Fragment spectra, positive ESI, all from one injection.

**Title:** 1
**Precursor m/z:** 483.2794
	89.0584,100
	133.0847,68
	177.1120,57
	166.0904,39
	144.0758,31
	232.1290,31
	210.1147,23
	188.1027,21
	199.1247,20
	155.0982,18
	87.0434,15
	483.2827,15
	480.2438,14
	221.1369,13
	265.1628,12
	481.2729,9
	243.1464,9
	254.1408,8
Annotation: Low-mass fragments fit 144.0758 C5H10N3O2+, 87.0434 C4H7O2+. Retention 204 s.

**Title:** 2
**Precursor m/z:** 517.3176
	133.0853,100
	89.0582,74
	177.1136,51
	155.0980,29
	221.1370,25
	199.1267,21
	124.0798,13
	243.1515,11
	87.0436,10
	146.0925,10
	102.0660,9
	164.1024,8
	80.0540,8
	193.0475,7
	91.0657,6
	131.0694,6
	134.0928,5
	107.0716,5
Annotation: Tentative composition C23H49O12+. Retention 209 s.

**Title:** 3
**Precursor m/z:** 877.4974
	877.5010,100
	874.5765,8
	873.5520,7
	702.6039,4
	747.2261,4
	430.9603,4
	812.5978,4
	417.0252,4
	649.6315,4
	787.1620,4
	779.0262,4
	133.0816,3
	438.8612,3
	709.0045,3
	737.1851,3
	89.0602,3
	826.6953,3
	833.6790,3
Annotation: Tentative composition C38H78NaO20+. This ion alone may not settle the call. Retention 199 s.

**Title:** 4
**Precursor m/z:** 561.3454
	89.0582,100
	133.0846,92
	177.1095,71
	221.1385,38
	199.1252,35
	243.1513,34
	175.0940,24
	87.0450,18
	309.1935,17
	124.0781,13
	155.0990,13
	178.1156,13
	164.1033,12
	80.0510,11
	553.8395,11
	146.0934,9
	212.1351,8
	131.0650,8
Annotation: Tentative composition C25H53O13+. Much of the strong signal is not assigned to this ion. Retention 214 s.

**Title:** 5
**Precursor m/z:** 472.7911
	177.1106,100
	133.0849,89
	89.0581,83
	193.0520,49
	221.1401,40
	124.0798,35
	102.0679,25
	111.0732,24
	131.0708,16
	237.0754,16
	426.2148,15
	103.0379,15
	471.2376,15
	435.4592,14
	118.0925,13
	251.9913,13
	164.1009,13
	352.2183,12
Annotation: Low-mass fragments fit 131.0708 C6H11O3+, 103.0379 C4H7O3+. Retention 205 s.

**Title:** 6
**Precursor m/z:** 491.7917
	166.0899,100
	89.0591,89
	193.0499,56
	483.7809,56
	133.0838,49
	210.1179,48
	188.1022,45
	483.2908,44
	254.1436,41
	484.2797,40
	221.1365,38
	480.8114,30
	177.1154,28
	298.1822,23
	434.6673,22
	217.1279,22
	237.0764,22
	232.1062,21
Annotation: Low-mass fragments fit 89.0591 C4H9O2+. Retention 205 s.

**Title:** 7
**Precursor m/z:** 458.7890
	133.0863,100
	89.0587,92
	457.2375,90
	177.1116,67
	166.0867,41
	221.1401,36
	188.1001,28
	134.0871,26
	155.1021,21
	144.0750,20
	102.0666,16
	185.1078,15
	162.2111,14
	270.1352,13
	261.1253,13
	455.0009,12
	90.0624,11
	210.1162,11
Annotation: Low-mass fragments fit 166.0867 C9H12NO2+, 133.0863 C6H13O3+, 89.0587 C4H9O2+. Retention 201 s.

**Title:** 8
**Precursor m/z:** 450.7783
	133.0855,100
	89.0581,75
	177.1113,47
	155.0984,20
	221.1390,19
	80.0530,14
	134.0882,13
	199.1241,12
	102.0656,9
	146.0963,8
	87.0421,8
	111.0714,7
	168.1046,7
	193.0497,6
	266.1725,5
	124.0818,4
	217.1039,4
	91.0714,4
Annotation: Low-mass fragments fit 146.0963 C10H12N+, 102.0656 C3H8N3O+. Retention 202 s.

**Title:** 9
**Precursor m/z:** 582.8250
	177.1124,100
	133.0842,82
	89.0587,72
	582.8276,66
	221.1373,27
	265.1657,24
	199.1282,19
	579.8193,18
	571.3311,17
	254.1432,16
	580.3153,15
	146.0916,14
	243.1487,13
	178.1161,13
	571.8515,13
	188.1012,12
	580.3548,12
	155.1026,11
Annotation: Low-mass fragments fit 146.0916 C5H12N3O2+, 89.0587 C4H9O2+. Retention 214 s.

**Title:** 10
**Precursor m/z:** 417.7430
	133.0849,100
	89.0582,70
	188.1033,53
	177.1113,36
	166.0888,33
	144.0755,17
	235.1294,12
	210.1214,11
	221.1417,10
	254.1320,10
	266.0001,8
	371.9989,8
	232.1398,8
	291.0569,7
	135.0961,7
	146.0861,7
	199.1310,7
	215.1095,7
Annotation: Low-mass fragments fit 144.0755 C5H10N3O2+. Retention 197 s.

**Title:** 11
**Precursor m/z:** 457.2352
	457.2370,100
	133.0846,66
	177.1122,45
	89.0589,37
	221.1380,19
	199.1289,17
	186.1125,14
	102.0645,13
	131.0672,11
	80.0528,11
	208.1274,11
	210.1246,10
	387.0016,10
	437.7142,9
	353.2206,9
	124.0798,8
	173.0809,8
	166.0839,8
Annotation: Low-mass fragments fit 89.0589 C4H9O2+. Retention 201 s.

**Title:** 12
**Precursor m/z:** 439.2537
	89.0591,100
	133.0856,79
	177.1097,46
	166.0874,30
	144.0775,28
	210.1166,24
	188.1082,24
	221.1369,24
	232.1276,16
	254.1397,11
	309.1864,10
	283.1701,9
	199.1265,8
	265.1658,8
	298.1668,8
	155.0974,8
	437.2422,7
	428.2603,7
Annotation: Tentative composition C20H39O10+. This scan alone may not settle the call. Estimated probability 0.78. Retention 200 s.
Peaks:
  m/z 89.0591 C4H9O2+
  m/z 133.0856 C6H13O3+
  m/z 221.1369 C10H21O5+

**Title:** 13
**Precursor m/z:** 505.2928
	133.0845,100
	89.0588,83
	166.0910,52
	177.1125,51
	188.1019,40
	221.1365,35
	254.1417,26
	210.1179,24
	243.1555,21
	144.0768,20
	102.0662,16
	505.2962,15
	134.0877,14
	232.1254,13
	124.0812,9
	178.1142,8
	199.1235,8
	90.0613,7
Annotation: Low-mass fragments fit 89.0588 C4H9O2+. Retention 207 s.

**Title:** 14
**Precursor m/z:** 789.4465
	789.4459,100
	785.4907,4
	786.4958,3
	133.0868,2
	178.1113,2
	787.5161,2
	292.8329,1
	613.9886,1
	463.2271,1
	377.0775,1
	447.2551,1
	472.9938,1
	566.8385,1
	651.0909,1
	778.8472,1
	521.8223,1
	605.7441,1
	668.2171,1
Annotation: Tentative composition C34H70NaO18+. This ion alone may not settle the call. Retention 193 s.

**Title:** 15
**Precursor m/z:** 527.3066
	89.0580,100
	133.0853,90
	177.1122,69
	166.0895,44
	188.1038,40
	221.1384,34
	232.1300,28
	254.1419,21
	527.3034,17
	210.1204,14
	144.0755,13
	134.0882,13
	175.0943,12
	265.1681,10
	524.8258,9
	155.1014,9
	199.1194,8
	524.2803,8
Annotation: Tentative composition C24H47O12+. This scan alone may not settle the call. Estimated probability 0.88. Retention 209 s.
Peaks:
  m/z 133.0853 C6H13O3+
  m/z 177.1122 C8H17O4+
  m/z 221.1384 C10H21O5+
  m/z 527.3034 precursor
Chance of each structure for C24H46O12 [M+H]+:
  C#COCCOCCOCCOCCOCCOCCOCCOCCOCCOCCOCCO (0.11)
  C=C(C)C(=O)OCCOCCOCCOCCOCCOCCOCCOCCOCCOCCO (0.05)
  none of these (0.84)

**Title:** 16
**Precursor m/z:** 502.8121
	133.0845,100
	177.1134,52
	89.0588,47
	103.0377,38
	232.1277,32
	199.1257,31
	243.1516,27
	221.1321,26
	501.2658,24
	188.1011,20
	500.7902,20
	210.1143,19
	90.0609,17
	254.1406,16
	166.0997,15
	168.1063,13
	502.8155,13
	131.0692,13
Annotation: Low-mass fragments fit 103.0377 C4H7O3+, 89.0588 C4H9O2+. Retention 208 s.

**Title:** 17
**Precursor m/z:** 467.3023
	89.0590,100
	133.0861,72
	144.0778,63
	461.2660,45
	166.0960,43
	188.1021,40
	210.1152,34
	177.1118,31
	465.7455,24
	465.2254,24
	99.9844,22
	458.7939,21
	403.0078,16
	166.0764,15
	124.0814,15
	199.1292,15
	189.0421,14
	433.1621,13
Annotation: Tentative composition C26H43O7+. This scan alone may not settle the call. Much of the strong signal is not assigned to this ion. Retention 202 s.

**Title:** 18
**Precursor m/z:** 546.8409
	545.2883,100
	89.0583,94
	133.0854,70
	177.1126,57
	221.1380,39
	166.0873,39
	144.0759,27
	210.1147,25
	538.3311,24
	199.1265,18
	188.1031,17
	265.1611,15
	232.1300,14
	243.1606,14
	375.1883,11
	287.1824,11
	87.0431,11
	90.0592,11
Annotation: Low-mass fragments fit 144.0759 C5H10N3O2+, 87.0431 C4H7O2+. Retention 211 s.

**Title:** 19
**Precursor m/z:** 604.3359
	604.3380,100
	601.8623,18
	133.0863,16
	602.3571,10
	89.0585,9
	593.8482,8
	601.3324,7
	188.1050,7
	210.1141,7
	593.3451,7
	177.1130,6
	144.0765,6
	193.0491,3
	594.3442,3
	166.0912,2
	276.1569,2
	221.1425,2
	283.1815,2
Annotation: Low-mass fragments fit 133.0863 C6H13O3+, 89.0585 C4H9O2+. Retention 215 s.

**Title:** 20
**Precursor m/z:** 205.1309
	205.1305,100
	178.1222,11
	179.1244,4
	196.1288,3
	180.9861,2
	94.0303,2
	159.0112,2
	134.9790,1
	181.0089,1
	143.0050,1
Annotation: The ion is C10H18N2NaO+. This scan alone may not settle the call. Retention 196 s.

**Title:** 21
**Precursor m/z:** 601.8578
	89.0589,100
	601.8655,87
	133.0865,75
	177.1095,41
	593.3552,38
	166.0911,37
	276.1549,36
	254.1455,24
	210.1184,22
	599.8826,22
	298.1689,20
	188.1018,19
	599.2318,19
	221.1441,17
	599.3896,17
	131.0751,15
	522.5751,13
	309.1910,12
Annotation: Low-mass fragments fit 133.0865 C6H13O3+, 89.0589 C4H9O2+. Retention 215 s.

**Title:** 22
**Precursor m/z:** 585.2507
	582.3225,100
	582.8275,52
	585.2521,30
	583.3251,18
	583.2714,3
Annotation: Tentative composition C26H42NaO13+. This ion alone may not settle the call. Much of the strong signal is not assigned to this ion. Retention 213 s.

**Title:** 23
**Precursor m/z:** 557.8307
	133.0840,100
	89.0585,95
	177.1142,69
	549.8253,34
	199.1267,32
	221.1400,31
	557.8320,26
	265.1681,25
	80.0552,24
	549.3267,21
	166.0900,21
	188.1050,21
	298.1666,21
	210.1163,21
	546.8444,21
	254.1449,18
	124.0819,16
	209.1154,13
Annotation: Low-mass fragments fit 89.0585 C4H9O2+. Retention 212 s.

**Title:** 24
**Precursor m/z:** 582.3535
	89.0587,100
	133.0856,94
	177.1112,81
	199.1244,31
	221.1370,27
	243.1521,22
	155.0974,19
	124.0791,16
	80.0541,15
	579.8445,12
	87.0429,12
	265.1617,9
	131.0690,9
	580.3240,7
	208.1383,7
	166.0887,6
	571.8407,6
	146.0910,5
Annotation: Low-mass fragments fit 89.0587 C4H9O2+, 87.0429 C4H7O2+. Retention 215 s.

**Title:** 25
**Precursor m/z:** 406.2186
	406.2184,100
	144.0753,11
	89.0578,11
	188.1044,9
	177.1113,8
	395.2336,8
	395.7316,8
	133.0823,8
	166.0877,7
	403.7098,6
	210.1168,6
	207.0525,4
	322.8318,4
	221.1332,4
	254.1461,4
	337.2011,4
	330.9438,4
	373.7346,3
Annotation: Tentative composition C20H33NNaO6+. This ion alone may not settle the call. Retention 194 s.

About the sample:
Sample origin: Homo sapiens
Instrument: maXis
Preparation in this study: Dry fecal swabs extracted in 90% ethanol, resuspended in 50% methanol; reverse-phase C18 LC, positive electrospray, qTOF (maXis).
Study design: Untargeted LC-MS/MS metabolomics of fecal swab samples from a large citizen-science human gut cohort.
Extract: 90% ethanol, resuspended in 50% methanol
Material: feces
Clinical group: healthy
Title: AmericanGut3K dataset
